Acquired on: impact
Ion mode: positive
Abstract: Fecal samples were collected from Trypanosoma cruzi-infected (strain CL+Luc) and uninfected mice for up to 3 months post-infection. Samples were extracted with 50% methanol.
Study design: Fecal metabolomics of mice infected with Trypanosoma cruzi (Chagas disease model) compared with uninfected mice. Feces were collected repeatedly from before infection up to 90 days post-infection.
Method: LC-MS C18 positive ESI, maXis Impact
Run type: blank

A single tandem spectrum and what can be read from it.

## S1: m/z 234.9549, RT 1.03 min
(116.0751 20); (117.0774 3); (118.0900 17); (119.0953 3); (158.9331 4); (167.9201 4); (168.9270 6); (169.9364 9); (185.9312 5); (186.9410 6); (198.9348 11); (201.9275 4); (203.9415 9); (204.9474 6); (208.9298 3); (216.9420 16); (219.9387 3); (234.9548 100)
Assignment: Reads as inorganic or metal-containing ion. Confidence 0.80.
